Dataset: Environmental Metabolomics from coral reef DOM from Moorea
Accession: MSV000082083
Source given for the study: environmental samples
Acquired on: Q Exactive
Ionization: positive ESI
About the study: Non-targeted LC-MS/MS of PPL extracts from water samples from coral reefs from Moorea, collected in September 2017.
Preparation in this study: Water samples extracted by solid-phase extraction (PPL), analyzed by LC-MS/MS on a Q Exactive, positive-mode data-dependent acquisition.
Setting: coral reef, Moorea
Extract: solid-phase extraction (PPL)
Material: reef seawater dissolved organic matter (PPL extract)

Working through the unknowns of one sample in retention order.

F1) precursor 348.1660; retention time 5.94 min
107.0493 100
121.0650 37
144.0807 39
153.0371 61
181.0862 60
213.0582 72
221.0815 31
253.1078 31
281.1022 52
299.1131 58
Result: Ion formula probably C15H26NO8+. A better scan would help confirm this. Confidence 0.84.
Fragment ions: 107.0493 C7H7O+; 121.0650 C8H9O+; 181.0862 C10H13O3+; 221.0815 C12H13O4+; 253.1078 C13H17O5+ (loss of C2H9NO3); 281.1022 C14H17O6+ (loss of CH9NO2); 299.1131 C14H19O7+ (loss of CH7NO)

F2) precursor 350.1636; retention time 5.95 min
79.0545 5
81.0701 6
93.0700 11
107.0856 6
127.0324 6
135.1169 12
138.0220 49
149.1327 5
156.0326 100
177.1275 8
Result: Ion formula probably C15H28NO6S+. A better scan would help confirm this. Confidence 0.63.
Fragment ions: 79.0545 C6H7+; 81.0701 C6H9+; 93.0700 C7H9+; 107.0856 C8H11+; 135.1169 C10H15+; 138.0220 C3H8NO3S+; 149.1327 C11H17+; 156.0326 C3H10NO4S+; 177.1275 C12H17O+

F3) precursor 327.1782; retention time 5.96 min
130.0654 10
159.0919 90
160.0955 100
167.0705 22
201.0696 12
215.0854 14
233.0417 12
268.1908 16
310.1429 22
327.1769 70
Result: Ion formula probably C15H28NaO6+. Another ion of the same compound would help confirm this. Much of the strong signal is not assigned to this ion.

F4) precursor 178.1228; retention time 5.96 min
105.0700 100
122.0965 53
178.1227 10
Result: [M+H]+ of C11H15NO; best candidate, uncertain: N-Phenethylpropionamide, CCC(=O)NCCc1ccccc1. Likely class: Benzene and substituted derivatives. Confidence 0.56.
Fragment ions: 105.0700 C8H9+ (loss of C3H7NO); 122.0965 C8H12N+ (loss of C3H4O); 178.1227 C11H16NO+ (precursor)
Ranked candidates for C11H15NO [M+H]+: N-Phenethylpropionamide, CCC(=O)NCCc1ccccc1 (0.56); none of these (0.44)

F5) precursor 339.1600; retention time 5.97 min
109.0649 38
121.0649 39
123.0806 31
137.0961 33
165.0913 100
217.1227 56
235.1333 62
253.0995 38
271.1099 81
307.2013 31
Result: By mass alone: 137.0961 C9H13O+, 123.0806 C8H11O+, 121.0649 C8H9O+, 109.0649 C7H9O+. No confident formula. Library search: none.

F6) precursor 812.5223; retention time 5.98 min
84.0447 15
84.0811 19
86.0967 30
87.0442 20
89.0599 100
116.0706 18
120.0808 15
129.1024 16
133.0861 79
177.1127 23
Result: Ion formula probably C36H78NO18+. Confidence 0.53.
Fragment ions: 87.0442 C4H7O2+; 89.0599 C4H9O2+; 133.0861 C6H13O3+; 177.1127 C8H17O4+

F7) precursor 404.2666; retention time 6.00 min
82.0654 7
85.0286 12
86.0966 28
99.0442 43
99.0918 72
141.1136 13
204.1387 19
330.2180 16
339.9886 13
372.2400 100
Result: Ion formula probably C21H34N5O3+. Confidence 0.80.
Fragment ions: 82.0654 C5H8N+; 85.0286 C4H5O2+; 86.0966 C5H12N+; 99.0442 C5H7O2+; 99.0918 C5H11N2+; 141.1136 C6H13N4+; 204.1387 C13H18NO+; 330.2180 C19H28N3O2+ (loss of C2H6N2O); 372.2400 C20H30N5O2+ (loss of CH4O)

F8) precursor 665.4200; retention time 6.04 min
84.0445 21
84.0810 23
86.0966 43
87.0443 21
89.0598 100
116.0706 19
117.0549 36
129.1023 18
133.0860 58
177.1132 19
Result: By mass alone: 133.0860 C6H13O3+, 129.1023 C6H13N2O+, 117.0549 C5H9O3+, 116.0706 C5H10NO2+, 89.0598 C4H9O2+, 87.0443 C4H7O2+, 86.0966 C5H12N+, 84.0810 C5H10N+, 84.0445 C4H6NO+. Ranked ion formulas (unconfirmed): C28H57N8O10+ (score 0.12, explains 96%). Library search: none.

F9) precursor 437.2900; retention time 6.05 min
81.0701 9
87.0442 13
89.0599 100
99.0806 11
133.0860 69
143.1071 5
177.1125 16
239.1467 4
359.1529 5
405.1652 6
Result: Ion formula probably C25H41O6+. A better scan would help confirm this. Confidence 0.89.
Fragment ions: 81.0701 C6H9+; 87.0442 C4H7O2+; 99.0806 C6H11O+; 143.1071 C8H15O2+

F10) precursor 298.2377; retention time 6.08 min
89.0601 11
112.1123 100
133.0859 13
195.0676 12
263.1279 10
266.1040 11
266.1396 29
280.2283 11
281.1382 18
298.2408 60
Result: Likely formula C17H31NO3 ([M+H]+, ion C17H32NO3+). Confidence 0.73.
Fragment ions: 112.1123 C7H14N+; 280.2283 C17H30NO2+ (loss of H2O); 298.2408 C17H32NO3+ (precursor)

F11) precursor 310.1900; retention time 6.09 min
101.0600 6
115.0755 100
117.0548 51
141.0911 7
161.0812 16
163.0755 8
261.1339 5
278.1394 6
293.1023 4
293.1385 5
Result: By mass alone: 117.0548 C5H9O3+, 115.0755 C6H11O2+, 101.0600 C5H9O2+. No confident formula. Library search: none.

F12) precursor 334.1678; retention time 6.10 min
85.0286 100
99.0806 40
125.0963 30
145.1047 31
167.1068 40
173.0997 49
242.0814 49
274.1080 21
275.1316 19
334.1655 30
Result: Ion formula probably C15H28NO5S+. A better scan would help confirm this. Confidence 0.78.
Fragment ions: 85.0286 C4H5O2+; 99.0806 C6H11O+; 125.0963 C8H13O+; 145.1047 C8H17S+; 167.1068 C10H15O2+; 173.0997 C9H17OS+; 275.1316 C13H23O4S+ (loss of C2H5NO); 334.1655 C15H28NO5S+ (precursor)

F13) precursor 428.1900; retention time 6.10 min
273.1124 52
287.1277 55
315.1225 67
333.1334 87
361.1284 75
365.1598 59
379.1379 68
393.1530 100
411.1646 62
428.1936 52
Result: The ion is C20H30NO9+. Confidence 1.00.
Fragment ions: 287.1277 C17H19O4+; 315.1225 C18H19O5+; 333.1334 C18H21O6+ (loss of C2H9NO3); 361.1284 C19H21O7+ (loss of CH9NO2); 365.1598 C19H25O7+ (loss of CH5NO2); 379.1379 C19H23O8+ (loss of CH7NO); 411.1646 C20H27O9+ (loss of NH3); 428.1936 C20H30NO9+ (precursor)

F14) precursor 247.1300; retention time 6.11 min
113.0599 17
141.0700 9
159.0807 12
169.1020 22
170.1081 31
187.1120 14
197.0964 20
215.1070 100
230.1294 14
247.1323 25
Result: By mass alone: 113.0599 C6H9O2+. No confident formula. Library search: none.

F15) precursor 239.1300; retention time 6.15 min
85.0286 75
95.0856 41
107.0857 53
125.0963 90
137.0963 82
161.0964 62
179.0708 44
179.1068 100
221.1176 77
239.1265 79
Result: By mass alone: 107.0857 C8H11+, 95.0856 C7H11+, 85.0286 C4H5O2+. No confident formula. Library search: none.
